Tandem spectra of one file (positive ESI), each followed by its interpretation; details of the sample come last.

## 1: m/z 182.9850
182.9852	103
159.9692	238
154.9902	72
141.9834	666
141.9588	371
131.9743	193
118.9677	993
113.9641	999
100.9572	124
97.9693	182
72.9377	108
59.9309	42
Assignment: Probably not a sample metabolite as such: iron adduct ion, FeC5H7N2O2+. (p = 0.93). Retention 16.5 min.

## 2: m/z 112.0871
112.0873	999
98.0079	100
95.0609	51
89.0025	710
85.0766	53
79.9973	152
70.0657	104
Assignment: Ion C5H10N3+, likely [M+H]+ of C5H9N3; structure open. Retention 16.4 min.

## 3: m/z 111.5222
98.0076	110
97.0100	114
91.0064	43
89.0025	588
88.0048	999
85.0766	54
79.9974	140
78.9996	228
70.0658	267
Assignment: No confident formula. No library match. Retention 16.4 min.

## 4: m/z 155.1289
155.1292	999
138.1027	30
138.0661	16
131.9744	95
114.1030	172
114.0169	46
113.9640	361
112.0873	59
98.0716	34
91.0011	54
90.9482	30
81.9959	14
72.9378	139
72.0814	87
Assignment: Composition C7H15N4+; not identified further. Retention 16.4 min.

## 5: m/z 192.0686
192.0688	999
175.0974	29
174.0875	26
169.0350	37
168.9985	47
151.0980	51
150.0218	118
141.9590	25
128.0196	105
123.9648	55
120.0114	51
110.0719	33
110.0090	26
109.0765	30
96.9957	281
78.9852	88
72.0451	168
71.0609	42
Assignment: Losses from the precursor: C3H6 to 150.0218. Low-mass fragments fit 72.0451 C3H6NO+. Formula candidates: C7H14NO3S+, score 0.35. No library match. Retention 16.3 min.

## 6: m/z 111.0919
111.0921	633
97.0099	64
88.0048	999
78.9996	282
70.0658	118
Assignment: Composition C6H11N2+; not identified further. This scan alone may not settle the call. Some main peaks are unassigned, so the spectrum may be mixed. Retention 16.3 min.

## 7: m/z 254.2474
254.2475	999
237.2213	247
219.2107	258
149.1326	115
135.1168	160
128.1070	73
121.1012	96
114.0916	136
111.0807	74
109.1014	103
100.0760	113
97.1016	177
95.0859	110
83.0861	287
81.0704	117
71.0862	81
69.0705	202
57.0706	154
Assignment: Ion C16H32NO+, likely [M+H]+ of C16H31NO; structure open. (p = 0.78). Retention 16.3 min.
Peak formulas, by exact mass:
  254.2475: C16H32NO+ precursor
  237.2213: C16H29O+ (loss of NH3)
  219.2107: C16H27+ (loss of H2O + NH3)
  135.1168: C10H15+
  128.1070: C7H14NO+
  121.1012: C9H13+
  114.0916: C6H12NO+
  111.0807: C7H11O+
  109.1014: C8H13+
  100.0760: C5H10NO+
  97.1016: C7H13+
  95.0859: C7H11+
  83.0861: C6H11+
  81.0704: C6H9+
  71.0862: C5H11+
  69.0705: C5H9+
  57.0706: C4H9+

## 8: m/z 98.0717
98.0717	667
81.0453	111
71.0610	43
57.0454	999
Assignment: Losses from the precursor: NH3 to 81.0453. Formula candidates: C4H8N3+, score 0.82. If right, neutral C4H7N3, [M+H]+. Assuming C4H8N3+: fragments: 81.0453 C4H5N2+, 71.0610 C3H7N2+, 57.0454 C2H5N2+. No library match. Retention 16.4 min.

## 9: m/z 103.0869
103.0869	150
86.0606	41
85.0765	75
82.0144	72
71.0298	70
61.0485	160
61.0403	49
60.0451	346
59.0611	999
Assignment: Ion C4H11N2O+, likely [M+H]+ of C4H10N2O; structure open. (p = 0.89). Retention 16.4 min.
Chance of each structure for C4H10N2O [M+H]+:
  2,5-dimethyl-1,3,4-oxadiazolidine, CC1NNC(C)O1 (0.09)
  3,5-dimethyl-1,2,4-oxadiazolidine, CC1NOC(C)N1 (0.03)
  other (0.88)
Peak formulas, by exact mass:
  103.0869: C4H11N2O+ precursor
  86.0606: C4H8NO+ (loss of NH3)
  85.0765: C4H9N2+ (loss of H2O)
  60.0451: C2H6NO+ (loss of C2H5N)
  59.0611: C2H7N2+ (loss of C2H4O)

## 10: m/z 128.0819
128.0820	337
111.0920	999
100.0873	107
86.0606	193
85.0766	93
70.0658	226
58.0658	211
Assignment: Ion formula probably C5H10N3O+. Retention 16.3 min.

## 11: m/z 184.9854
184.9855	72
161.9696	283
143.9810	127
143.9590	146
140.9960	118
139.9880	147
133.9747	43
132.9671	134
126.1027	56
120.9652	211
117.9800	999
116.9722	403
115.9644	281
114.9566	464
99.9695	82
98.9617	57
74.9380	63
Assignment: Likely inorganic or metal-containing ion. (p = 0.80). Retention 16.5 min.

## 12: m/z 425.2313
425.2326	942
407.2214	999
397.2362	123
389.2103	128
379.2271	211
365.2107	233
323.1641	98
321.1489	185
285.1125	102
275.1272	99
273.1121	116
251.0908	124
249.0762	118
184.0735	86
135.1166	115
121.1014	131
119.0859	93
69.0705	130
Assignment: Ion formula probably C26H33O5+. (p = 0.86). Retention 16.4 min.
Peak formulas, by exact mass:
  425.2326: C26H33O5+ precursor
  407.2214: C26H31O4+ (loss of H2O)
  379.2271: C25H31O3+ (loss of CH2O2)
  323.1641: C21H23O3+
  321.1489: C21H21O3+
  285.1125: C17H17O4+
  273.1121: C16H17O4+
  249.0762: C13H13O5+
  135.1166: C10H15+
  121.1014: C9H13+
  119.0859: C9H11+
  69.0705: C5H9+

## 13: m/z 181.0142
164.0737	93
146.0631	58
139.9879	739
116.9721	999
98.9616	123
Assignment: Likely inorganic or metal-containing ion. (p = 0.80). Retention 16.4 min.

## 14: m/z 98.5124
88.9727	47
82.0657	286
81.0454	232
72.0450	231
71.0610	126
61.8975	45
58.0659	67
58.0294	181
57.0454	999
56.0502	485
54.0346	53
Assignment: No confident formula. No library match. Retention 16.4 min.

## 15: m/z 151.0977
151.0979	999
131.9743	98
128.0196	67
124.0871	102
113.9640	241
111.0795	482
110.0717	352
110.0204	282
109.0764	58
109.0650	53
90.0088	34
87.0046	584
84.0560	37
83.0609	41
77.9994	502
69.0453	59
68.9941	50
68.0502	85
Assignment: Composition C7H11N4+; not identified further. Retention 16.4 min.

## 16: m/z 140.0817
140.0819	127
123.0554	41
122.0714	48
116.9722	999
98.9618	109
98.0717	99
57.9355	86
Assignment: Ion C6H10N3O+, likely [M+H]+ of C6H9N3O; structure open. Some main peaks are unassigned, so the spectrum may be mixed. Retention 16.5 min.

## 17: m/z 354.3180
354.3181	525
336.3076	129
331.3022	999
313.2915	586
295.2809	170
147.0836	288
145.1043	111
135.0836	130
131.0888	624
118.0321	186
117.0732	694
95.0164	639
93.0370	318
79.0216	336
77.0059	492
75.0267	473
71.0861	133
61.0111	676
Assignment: Losses from the precursor: H2O to 336.3076. Low-mass fragments fit 71.0861 C5H11+. No confident formula. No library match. Retention 16.4 min.

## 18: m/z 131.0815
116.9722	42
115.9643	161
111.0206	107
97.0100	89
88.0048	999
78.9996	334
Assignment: Ion formula probably C5H11N2O2+. Another ion of the same compound would help confirm this. Some main peaks are unassigned, so the spectrum may be mixed. Retention 16.4 min.

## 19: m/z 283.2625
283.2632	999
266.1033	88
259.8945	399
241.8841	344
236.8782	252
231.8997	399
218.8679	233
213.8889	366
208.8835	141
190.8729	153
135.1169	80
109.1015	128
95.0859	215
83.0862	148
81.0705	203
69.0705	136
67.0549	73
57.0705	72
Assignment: Ion formula probably C18H35O2+. Some main peaks are unassigned, so the spectrum may be mixed. Retention 16.3 min.

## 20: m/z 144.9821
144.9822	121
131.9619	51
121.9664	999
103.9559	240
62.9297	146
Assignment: Likely inorganic or metal-containing ion. (p = 0.80). Retention 16.3 min.

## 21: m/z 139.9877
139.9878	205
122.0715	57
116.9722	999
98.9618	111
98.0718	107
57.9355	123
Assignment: Likely inorganic or metal-containing ion. (p = 0.80). Retention 16.4 min.

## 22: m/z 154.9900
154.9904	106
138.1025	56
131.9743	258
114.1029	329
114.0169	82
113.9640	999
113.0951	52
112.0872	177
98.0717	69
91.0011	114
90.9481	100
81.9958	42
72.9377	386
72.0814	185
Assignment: Probably not a sample metabolite as such: iron adduct ion, FeC4H7N2O+. (p = 0.93). Retention 16.4 min.

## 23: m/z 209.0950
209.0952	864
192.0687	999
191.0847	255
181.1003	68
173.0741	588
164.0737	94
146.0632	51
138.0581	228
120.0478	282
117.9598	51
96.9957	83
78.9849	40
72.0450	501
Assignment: Ion formula probably C7H17N2O3S+. The call may need more than this one scan. (p = 0.79). Retention 16.3 min.
Peak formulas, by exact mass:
  209.0952: C7H17N2O3S+ precursor
  192.0687: C7H14NO3S+ (loss of NH3)
  191.0847: C7H15N2O2S+ (loss of H2O)
  181.1003: C6H17N2O2S+ (loss of CO)
  173.0741: C7H13N2OS+ (loss of 2 H2O)
  164.0737: C6H14NO2S+ (loss of CH3NO)
  146.0632: C6H12NOS+ (loss of CH5NO2)
  138.0581: C4H12NO2S+ (loss of C3H5NO)
  120.0478: C4H10NOS+ (loss of C3H7NO2)
  96.9957: CH5O3S+
  78.9849: CH3O2S+
  72.0450: C3H6NO+

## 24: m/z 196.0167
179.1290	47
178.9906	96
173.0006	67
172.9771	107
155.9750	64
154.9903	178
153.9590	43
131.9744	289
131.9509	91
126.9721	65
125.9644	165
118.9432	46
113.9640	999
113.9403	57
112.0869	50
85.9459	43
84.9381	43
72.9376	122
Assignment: Likely inorganic or metal-containing ion. (p = 0.80). Retention 16.5 min.

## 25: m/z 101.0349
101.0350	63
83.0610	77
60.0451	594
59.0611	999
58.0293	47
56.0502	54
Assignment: Ion formula probably C3H5N2O2+. Some main peaks are unassigned, so the spectrum may be mixed. Retention 16.4 min.

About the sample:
Species: Gossypium
Instrument: Q Exactive
Preparation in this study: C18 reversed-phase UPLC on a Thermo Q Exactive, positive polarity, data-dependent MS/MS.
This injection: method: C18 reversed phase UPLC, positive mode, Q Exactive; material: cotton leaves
Project: Massive Cotton pos gutcontent faeces
